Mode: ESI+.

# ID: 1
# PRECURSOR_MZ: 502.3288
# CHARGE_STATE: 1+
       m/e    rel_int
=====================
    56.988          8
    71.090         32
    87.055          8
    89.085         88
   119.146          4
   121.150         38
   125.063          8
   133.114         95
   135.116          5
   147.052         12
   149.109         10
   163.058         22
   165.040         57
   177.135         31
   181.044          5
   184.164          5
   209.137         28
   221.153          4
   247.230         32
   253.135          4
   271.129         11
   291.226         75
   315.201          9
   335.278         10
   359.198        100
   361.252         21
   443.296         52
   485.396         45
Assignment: Unknown. Observed at 907 s.

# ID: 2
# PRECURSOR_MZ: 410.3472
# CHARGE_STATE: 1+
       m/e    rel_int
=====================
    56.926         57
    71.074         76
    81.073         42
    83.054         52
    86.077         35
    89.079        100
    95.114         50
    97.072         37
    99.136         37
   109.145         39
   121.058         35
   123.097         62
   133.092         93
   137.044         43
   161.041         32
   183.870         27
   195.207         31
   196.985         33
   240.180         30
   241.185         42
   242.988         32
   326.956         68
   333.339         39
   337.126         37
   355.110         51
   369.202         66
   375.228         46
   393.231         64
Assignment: Best ion formula, uncertain: C21H48NO6+. This scan alone may not settle the call. Much of the strong signal is not assigned to this ion. Observed at 908 s.

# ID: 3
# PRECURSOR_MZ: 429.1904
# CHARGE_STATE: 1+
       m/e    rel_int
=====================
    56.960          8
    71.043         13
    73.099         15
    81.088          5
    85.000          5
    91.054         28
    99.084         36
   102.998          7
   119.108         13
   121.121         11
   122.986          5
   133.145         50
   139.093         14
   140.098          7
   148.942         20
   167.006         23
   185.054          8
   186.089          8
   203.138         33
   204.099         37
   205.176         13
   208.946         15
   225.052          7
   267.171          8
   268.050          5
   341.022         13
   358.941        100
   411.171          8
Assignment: Not annotated. Observed at 908 s.

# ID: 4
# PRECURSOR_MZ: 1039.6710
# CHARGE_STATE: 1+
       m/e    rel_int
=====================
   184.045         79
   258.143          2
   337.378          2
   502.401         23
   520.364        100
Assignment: Best ion formula, uncertain: C52H101N2O14P2+. This scan alone may not settle the call. (p = 0.82). Observed at 908 s.
Peak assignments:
184.045: C4H10NO7+

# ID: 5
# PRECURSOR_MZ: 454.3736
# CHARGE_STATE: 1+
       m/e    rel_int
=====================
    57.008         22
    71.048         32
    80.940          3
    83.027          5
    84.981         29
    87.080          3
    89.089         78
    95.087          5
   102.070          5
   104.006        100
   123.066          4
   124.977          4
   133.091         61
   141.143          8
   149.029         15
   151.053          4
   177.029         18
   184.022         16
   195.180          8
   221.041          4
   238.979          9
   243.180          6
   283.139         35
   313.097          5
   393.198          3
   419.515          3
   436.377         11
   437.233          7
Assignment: The ion is C23H52NO7+. This scan alone may not settle the call. Much of the strong signal is not assigned to this ion. Observed at 908 s.

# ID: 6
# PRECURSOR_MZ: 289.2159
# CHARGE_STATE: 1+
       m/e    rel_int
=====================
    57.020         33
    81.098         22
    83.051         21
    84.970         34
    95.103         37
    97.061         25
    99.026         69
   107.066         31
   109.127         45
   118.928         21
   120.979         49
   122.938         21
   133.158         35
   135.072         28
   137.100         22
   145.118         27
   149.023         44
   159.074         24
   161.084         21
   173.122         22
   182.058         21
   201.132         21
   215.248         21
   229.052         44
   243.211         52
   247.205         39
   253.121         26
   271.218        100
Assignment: Best ion formula, uncertain: C19H29O2+. Much of the strong signal is not assigned to this ion. Observed at 908 s.

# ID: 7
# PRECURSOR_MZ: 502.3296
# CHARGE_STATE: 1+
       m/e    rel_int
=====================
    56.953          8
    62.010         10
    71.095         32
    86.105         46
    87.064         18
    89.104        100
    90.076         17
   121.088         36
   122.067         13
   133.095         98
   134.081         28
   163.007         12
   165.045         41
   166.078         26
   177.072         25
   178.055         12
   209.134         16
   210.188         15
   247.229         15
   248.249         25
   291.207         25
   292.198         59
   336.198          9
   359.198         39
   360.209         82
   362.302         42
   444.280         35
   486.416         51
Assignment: Unassigned. Observed at 908 s.

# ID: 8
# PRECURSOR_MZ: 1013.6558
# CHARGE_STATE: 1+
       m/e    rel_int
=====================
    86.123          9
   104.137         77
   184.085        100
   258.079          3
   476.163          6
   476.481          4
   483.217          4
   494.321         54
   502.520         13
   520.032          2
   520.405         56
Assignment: A weak lead: LPC 16:0, C24H50NO7P, [2M+Na]+. This ion alone may not settle the call. (p = 0.60). Observed at 909 s.

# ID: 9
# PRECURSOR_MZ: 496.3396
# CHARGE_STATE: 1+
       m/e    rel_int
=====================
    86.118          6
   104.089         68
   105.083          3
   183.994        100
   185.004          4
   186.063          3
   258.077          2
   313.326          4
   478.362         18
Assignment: The ion is C24H51NO7P+. Observed at 909 s.

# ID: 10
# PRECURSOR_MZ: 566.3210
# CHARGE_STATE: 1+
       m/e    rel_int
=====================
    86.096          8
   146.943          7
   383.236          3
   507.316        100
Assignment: The ion is C28H50NNaO7P+. This scan alone may not settle the call. Observed at 909 s.

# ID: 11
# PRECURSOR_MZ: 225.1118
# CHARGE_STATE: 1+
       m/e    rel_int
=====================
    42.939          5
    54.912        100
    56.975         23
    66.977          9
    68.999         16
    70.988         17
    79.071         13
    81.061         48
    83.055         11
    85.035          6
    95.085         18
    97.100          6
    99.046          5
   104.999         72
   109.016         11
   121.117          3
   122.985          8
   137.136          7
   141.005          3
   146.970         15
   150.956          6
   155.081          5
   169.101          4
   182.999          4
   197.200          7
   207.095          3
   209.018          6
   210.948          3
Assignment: The ion is C12H17O4+. This scan alone may not settle the call. Observed at 909 s.

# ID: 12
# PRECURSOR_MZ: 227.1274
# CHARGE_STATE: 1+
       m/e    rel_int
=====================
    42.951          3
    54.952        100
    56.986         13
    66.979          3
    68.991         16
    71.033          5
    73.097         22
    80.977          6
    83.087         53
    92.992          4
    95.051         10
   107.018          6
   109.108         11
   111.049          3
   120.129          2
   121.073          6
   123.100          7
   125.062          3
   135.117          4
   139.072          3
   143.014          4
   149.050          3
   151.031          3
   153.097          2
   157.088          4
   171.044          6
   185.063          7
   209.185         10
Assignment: The ion is C12H19O4+. This scan alone may not settle the call. Much of the strong signal is not assigned to this ion. Observed at 909 s.

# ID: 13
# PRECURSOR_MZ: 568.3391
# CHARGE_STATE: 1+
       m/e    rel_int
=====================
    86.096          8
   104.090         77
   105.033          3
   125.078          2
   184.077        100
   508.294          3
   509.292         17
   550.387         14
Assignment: Best ion formula, uncertain: C30H51NO7P+. Observed at 909 s.

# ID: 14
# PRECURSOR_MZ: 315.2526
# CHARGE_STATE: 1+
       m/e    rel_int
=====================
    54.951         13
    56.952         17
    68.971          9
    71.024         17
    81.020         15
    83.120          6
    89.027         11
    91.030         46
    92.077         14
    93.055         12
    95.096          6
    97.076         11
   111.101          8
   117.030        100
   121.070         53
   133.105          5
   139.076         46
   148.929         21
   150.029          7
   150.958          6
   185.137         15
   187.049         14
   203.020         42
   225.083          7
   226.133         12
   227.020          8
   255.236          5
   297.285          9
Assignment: Best ion formula, uncertain: C18H35O4+. This scan alone may not settle the call. Much of the strong signal is not assigned to this ion. Observed at 909 s.

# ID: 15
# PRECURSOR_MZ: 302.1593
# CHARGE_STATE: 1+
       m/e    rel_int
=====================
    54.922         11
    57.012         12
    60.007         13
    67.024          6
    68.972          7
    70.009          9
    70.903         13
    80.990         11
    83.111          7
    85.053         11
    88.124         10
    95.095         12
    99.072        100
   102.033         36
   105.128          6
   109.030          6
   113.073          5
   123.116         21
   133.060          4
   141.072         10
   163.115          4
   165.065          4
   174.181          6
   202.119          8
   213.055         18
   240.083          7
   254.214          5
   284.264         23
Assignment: Best ion formula, uncertain: C14H24NO6+. This ion alone may not settle the call. Much of the strong signal is not assigned to this ion. Observed at 909 s.

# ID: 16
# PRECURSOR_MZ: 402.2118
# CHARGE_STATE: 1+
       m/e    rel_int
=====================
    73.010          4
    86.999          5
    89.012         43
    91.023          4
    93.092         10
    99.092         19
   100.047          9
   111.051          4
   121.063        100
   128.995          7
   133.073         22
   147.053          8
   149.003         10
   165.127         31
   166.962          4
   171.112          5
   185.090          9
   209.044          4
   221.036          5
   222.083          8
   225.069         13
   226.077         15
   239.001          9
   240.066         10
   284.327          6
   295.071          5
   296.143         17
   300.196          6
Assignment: Reads as siloxane background ion. This scan alone may not settle the call. (p = 0.93). Observed at 910 s.

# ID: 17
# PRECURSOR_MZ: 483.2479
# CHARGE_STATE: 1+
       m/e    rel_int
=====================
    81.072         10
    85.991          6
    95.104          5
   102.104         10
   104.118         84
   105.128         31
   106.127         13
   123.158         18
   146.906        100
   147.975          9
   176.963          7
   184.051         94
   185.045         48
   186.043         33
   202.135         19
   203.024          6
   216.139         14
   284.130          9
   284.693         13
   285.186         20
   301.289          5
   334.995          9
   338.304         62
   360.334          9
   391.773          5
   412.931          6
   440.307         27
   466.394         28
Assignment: Best ion formula, uncertain: C23H41NaO7P+. This ion alone may not settle the call. Much of the strong signal is not assigned to this ion. Observed at 910 s.

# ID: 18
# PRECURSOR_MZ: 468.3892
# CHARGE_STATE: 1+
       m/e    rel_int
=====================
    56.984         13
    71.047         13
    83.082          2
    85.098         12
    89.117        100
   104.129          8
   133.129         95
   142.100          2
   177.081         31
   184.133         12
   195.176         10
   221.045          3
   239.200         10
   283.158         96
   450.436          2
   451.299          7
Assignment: Best ion formula, uncertain: C24H54NO7+. This scan alone may not settle the call. Much of the strong signal is not assigned to this ion. Observed at 910 s.

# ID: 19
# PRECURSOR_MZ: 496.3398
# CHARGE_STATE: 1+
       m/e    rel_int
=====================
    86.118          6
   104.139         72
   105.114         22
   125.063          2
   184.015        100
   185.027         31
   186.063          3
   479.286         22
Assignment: Best ion formula, uncertain: C24H51NO7P+. This scan alone may not settle the call. Observed at 910 s.

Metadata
Species: Homo sapiens
Mass spectrometer: Orbitrap Eclipse
Study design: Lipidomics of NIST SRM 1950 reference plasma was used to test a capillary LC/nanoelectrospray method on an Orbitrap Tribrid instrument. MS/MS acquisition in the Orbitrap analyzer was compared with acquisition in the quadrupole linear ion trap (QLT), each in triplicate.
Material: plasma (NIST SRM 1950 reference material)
Method: MS/MS in quadrupole linear ion trap
Study: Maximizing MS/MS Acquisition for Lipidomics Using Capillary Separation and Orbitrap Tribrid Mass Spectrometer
